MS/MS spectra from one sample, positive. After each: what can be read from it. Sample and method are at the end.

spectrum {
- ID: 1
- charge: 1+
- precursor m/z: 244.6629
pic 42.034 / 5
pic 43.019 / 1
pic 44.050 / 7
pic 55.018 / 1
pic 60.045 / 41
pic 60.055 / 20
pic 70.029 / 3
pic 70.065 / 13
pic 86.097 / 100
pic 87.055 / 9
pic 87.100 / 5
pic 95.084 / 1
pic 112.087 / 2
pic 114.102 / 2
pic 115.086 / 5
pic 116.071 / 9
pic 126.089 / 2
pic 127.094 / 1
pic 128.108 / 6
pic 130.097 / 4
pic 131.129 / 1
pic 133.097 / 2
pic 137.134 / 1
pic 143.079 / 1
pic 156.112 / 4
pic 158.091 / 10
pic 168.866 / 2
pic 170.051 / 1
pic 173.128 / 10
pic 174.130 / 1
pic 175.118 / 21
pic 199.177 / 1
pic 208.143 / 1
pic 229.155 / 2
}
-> Small ions: 44.050 C2H6N+.

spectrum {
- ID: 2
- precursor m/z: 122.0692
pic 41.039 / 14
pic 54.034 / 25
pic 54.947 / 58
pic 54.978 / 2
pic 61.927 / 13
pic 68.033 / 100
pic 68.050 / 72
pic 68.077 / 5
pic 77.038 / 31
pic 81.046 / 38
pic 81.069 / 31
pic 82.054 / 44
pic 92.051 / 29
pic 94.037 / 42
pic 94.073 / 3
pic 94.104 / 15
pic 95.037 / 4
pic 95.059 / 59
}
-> Precursor loses HCN to 95.059, C2H4 to 94.037. Small ions: 68.050 C4H6N+, 54.034 C3H4N+, 41.039 C3H5+.

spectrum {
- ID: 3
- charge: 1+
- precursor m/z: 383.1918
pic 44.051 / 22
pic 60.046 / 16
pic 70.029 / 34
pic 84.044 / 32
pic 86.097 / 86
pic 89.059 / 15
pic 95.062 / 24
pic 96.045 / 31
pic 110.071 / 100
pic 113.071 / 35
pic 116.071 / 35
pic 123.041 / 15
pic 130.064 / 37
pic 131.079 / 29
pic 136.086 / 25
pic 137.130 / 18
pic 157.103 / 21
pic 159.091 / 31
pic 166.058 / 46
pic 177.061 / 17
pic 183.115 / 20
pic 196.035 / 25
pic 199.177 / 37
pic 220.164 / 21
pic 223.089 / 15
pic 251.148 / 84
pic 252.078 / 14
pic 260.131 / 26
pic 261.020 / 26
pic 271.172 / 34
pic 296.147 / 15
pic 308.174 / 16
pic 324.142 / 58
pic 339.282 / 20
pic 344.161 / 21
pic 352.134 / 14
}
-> Precursor loses C5H8O4 to 251.148. Small ions: 159.091 C10H11N2+, 116.071 C5H10NO2+, 113.071 C5H9N2O+, 110.071 C5H8N3+, 96.045 C5H6NO+, 89.059 C4H9O2+, 86.097 C5H12N+, 84.044 C4H6NO+, 70.029 C3H4NO+.

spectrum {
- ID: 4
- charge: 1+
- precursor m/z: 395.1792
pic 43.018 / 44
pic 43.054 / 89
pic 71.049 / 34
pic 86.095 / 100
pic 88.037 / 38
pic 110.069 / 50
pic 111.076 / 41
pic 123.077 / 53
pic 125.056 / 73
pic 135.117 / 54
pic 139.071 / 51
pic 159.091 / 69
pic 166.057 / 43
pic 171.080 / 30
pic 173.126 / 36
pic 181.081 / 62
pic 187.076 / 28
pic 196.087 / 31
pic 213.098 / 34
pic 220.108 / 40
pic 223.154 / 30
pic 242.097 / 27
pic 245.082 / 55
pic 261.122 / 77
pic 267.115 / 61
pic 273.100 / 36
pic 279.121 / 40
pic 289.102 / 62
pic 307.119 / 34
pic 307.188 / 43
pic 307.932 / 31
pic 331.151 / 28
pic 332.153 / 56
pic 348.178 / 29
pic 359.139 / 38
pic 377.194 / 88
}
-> Small ions: 159.091 C10H11N2+, 135.117 C10H15+, 86.095 C5H12N+, 43.054 C3H7+, 43.018 C2H3O+.

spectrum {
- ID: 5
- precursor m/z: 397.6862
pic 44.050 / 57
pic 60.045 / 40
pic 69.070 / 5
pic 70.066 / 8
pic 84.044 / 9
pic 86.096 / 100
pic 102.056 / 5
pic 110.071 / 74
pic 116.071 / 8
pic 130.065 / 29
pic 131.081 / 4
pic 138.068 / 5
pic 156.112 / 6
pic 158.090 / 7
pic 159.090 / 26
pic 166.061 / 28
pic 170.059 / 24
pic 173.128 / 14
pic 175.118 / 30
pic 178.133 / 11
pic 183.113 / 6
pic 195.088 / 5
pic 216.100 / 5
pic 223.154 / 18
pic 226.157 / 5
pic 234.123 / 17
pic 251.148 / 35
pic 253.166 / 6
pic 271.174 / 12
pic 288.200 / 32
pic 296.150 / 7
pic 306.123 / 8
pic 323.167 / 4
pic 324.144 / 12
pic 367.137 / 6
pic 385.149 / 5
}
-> Small ions: 156.112 C7H14N3O+, 130.065 C9H8N+, 116.071 C5H10NO2+, 102.056 C4H8NO2+, 86.096 C5H12N+, 84.044 C4H6NO+, 70.066 C4H8N+, 60.045 C2H6NO+, 44.050 C2H6N+.

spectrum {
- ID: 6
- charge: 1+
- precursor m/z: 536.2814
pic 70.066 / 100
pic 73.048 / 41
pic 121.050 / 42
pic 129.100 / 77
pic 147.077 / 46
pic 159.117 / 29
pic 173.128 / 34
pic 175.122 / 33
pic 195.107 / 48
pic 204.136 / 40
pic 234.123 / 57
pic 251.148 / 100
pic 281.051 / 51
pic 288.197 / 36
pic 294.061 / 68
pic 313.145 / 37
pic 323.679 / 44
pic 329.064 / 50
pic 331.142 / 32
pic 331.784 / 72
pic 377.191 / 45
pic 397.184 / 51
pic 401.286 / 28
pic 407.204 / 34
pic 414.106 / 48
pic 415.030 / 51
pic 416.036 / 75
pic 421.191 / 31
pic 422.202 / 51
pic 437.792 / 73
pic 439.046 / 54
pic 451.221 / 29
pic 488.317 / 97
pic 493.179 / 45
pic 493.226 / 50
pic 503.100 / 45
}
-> Small ions: 159.117 C12H15+, 70.066 C4H8N+.

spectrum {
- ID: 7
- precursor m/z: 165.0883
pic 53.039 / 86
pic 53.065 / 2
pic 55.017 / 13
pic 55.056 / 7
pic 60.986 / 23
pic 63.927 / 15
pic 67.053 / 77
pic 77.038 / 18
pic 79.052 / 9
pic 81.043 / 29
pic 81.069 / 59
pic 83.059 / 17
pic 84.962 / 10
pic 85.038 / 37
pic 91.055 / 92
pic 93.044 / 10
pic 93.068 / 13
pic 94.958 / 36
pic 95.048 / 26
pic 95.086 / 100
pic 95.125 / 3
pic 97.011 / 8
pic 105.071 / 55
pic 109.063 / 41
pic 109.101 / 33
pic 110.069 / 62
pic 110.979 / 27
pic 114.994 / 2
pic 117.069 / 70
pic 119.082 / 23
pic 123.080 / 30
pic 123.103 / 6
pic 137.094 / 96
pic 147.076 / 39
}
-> Best ion formula, uncertain: C8H14NaO2+. Confidence 0.57.
Fragment ions: 53.039 C4H5+ | 55.017 C3H3O+ | 67.053 C5H7+ | 77.038 C6H5+ | 81.069 C6H9+ | 91.055 C7H7+ | 95.048 C6H7O+ | 95.086 C7H11+ | 105.071 C8H9+ | 109.063 C5H10NaO+ | 123.080 C8H11O+ | 137.094 C7H14NaO+

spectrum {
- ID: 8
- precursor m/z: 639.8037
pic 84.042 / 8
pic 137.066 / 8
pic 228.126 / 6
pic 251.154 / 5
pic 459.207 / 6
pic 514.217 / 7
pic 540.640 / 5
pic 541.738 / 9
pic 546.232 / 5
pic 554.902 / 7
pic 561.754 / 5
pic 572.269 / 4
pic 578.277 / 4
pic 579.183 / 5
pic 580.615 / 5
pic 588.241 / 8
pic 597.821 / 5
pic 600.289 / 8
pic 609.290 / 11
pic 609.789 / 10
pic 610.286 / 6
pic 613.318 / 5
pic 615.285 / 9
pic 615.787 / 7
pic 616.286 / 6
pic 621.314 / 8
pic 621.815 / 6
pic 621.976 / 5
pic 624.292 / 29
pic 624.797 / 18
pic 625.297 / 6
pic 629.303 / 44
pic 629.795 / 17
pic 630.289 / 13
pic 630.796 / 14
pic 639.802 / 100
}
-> Precursor loses CH2O to 609.789, C6H6 to 561.754.

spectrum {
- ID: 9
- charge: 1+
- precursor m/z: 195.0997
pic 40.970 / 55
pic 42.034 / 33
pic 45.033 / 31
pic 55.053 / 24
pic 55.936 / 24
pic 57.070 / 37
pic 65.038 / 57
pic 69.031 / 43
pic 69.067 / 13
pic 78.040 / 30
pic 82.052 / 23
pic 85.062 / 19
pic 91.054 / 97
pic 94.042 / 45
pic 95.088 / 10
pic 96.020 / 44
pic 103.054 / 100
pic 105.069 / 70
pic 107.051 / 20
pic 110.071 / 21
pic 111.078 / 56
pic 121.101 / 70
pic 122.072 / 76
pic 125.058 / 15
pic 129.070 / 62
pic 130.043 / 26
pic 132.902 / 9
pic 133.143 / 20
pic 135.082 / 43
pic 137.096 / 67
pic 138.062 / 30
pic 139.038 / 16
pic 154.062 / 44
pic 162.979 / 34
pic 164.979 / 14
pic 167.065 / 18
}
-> Precursor loses C4H8 to 139.038. Small ions: 121.101 C9H13+, 103.054 C8H7+, 91.054 C7H7+, 57.070 C4H9+, 55.053 C4H7+, 45.033 C2H5O+, 42.034 C2H4N+.

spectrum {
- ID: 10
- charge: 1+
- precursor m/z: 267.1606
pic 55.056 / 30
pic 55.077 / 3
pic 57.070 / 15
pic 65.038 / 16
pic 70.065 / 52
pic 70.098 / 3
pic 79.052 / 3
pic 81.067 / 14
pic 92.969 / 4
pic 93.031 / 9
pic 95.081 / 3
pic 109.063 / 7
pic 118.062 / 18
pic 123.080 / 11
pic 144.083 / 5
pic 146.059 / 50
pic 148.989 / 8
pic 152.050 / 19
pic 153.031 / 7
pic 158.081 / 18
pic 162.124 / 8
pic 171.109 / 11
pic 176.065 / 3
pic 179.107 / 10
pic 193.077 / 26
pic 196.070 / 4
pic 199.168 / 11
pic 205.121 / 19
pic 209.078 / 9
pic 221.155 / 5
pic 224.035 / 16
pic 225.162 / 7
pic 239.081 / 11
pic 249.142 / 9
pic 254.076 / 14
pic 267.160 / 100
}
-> Small ions: 70.065 C4H8N+, 65.038 C5H5+, 57.070 C4H9+.

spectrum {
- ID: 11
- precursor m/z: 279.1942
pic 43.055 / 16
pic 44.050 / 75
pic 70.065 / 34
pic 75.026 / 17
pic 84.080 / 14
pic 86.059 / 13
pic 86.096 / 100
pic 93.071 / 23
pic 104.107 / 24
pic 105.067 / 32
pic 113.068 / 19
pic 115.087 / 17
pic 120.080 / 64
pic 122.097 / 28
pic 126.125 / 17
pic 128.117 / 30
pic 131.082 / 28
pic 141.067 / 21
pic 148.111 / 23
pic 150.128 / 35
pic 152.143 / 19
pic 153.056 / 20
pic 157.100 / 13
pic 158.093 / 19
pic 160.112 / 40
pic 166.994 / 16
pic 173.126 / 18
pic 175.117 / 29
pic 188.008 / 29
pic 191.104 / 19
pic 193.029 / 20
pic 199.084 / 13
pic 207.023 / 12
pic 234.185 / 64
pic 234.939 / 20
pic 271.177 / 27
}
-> Small ions: 128.117 C6H14N3+, 115.087 C5H11N2O+, 104.107 C5H14NO+, 86.096 C5H12N+, 86.059 C4H8NO+, 84.080 C5H10N+, 70.065 C4H8N+, 44.050 C2H6N+, 43.055 C3H7+.

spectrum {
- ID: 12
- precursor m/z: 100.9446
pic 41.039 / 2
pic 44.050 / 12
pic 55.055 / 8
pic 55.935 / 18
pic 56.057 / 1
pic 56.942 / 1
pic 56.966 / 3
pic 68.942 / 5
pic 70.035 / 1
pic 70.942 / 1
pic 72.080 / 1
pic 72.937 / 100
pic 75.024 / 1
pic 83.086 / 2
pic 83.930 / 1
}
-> Unassigned.

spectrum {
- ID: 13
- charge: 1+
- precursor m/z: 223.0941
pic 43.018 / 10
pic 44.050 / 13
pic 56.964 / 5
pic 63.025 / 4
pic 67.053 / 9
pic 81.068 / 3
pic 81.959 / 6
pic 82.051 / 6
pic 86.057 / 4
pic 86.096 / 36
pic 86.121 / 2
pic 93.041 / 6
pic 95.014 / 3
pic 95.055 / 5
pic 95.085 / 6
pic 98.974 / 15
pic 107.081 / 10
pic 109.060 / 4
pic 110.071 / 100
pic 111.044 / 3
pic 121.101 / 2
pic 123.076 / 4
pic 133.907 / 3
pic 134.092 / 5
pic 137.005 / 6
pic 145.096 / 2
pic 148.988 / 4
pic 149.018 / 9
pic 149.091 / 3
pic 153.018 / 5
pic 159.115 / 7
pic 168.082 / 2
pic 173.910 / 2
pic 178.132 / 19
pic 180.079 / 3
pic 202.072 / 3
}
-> Small ions: 107.081 C3H11N2O2+, 95.085 C7H11+, 86.096 C5H12N+, 44.050 C2H6N+, 43.018 C2H3O+.

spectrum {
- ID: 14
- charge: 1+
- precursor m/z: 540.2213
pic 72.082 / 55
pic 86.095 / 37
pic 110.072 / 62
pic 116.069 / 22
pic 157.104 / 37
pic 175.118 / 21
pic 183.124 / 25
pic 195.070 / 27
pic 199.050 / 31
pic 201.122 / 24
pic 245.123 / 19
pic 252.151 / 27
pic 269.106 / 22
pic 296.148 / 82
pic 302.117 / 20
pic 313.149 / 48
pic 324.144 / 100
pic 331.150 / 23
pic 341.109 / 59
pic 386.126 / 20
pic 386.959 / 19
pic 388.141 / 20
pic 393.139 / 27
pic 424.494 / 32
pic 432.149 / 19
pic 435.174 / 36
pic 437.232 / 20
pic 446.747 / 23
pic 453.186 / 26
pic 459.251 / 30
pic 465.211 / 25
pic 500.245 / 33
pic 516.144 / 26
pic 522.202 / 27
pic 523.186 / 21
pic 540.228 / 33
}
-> Small ions: 86.095 C5H12N+.

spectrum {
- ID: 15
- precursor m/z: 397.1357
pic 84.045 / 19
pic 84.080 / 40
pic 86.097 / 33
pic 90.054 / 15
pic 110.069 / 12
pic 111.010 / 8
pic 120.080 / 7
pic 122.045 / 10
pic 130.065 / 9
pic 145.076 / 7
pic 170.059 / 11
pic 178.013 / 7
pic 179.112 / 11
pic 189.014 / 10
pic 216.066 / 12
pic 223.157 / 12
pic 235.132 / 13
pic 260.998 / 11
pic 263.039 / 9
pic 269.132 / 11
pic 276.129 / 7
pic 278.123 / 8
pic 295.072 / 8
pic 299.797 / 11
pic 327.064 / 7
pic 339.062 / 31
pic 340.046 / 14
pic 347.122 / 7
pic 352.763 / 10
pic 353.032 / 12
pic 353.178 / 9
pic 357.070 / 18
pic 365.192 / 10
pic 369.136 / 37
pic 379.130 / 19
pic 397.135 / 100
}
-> Small ions: 130.065 C9H8N+, 90.054 C3H8NO2+, 86.097 C5H12N+, 84.080 C5H10N+, 84.045 C4H6NO+.

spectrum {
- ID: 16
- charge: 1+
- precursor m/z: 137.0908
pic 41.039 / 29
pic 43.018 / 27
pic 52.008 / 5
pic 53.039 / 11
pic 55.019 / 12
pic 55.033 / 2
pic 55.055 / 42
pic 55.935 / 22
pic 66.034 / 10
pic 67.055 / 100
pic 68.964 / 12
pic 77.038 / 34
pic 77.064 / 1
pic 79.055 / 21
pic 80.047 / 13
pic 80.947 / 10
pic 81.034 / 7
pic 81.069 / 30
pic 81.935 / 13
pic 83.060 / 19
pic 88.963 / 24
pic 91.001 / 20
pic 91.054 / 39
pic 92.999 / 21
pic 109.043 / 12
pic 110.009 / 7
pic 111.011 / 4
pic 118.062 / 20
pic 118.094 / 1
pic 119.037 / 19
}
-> Unassigned.

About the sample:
Species: Homo sapiens
Acquired on: 6545 Q-TOF LC/MS
Study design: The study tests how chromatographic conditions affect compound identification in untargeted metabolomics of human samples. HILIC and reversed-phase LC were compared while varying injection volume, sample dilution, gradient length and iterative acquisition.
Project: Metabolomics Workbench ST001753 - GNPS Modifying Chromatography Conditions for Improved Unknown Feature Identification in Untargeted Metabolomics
